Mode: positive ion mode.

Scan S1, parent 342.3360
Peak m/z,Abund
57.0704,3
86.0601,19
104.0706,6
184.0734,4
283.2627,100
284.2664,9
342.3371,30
[M]+ of C21H44NO2; a weak lead is hexadecanoylcholine, CCCCCCCCCCCCCCCC(=O)OCC[N+](C)(C)C or something close to it. Likely class: Organonitrogen compounds. Confidence 0.65. tR 8.1 min.
Structure candidates for C21H44NO2 [M]+, most likely first: 0.65 hexadecanoylcholine, CCCCCCCCCCCCCCCC(=O)OCC[N+](C)(C)C | 0.35 none of these
Fragment ions: 86.0601 = C4H8NO+ | 104.0706 = C4H10NO2+ | 283.2627 = C18H35O2+ (C3H9N lost) | 342.3371 = C21H44NO2+ (precursor)

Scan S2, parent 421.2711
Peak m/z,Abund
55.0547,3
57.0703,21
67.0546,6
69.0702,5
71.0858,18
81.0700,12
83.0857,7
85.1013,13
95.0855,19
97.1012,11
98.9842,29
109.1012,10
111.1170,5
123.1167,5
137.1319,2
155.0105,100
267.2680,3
Ion formula probably C21H42O6P+. Likely class: Glycerophospholipids. Confidence 0.74. tR 8.1 min.
Structure candidates for C21H41O6P [M+H]+, most likely first: 0.41 CPA(18:0/0:0), CCCCCCCCCCCCCCCCCC(=O)OCC1COP(=O)(O)O1 | 0.59 none of these
Fragment ions: 57.0703 = C4H9+ | 67.0546 = C5H7+ | 69.0702 = C5H9+ | 71.0858 = C5H11+ | 81.0700 = C6H9+ | 83.0857 = C6H11+ | 85.1013 = C6H13+ | 95.0855 = C7H11+ | 97.1012 = C7H13+ | 98.9842 = H4O4P+ | 109.1012 = C8H13+ | 111.1170 = C8H15+ | 123.1167 = C9H15+ | 155.0105 = C3H8O5P+

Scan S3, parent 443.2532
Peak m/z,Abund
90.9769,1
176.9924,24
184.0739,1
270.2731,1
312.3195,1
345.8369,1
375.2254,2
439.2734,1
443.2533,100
Ion formula probably C21H41NaO6P+. Likely class: Glycerophospholipids. Confidence 0.73. tR 8.1 min.
Fragment ions: 176.9924 = C3H7NaO5P+ | 443.2533 = C21H41NaO6P+ (precursor)

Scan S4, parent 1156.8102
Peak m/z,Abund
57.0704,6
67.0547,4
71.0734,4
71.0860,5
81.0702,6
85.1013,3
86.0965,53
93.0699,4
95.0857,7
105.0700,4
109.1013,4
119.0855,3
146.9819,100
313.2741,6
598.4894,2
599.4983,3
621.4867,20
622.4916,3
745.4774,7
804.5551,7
Low-mass fragments fit 95.0857 C7H11+, 86.0965 C5H12N+, 81.0702 C6H9+, 57.0704 C4H9+. Often a marker: 86.0965 (leucine or isoleucine immonium); isomers are possible. No formula scored well. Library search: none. tR 8.1 min.

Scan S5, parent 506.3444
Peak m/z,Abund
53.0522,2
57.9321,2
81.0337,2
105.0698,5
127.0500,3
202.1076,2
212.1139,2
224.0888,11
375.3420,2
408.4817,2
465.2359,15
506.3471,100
Composition C27H49NNaO6+; not identified further. This ion alone may not settle the call. tR 8.1 min.

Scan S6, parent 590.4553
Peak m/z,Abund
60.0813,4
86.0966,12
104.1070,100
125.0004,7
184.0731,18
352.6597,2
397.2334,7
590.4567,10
A weak lead: LPC O-24:2, C32H64NO6P, [M+H]+. Confidence 0.66. tR 8.1 min.
Fragment ions: 60.0813 = C3H10N+ | 86.0966 = C5H12N+ | 104.1070 = C5H14NO+ | 125.0004 = C2H6O4P+ | 184.0731 = C5H15NO4P+ | 590.4567 = C32H65NO6P+ (precursor)

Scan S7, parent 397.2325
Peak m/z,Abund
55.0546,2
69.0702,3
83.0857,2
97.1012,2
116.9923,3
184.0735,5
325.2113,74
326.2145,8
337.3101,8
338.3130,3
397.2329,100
Formula candidates: C20H33N2O6+ 0.16. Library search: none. tR 8.2 min.

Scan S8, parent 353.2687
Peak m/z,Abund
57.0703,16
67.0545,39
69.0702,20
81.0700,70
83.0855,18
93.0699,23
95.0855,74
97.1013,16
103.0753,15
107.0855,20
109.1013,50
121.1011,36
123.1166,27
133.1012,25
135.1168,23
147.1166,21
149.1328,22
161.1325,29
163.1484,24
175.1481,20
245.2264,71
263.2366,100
A weak lead: FA 18:2 ester of lactic acid, C21H36O4, [M+H]+. Confidence 0.66. tR 8.2 min.
Fragment ions: 57.0703 = C4H9+ | 67.0545 = C5H7+ | 69.0702 = C5H9+ | 81.0700 = C6H9+ | 83.0855 = C6H11+ | 93.0699 = C7H9+ | 95.0855 = C7H11+ | 97.1013 = C7H13+ | 103.0753 = C5H11O2+ | 107.0855 = C8H11+ | 109.1013 = C8H13+ | 121.1011 = C9H13+ | 123.1166 = C9H15+ | 133.1012 = C10H13+ | 135.1168 = C10H15+ | 147.1166 = C11H15+ | 149.1328 = C11H17+ | 161.1325 = C12H17+ (C9H20O4 lost) | 163.1484 = C12H19+ (C9H18O4 lost) | 175.1481 = C13H19+ (C8H18O4 lost) | 245.2264 = C18H29+ (C3H8O4 lost) | 263.2366 = C18H31O+ (C3H6O3 lost)
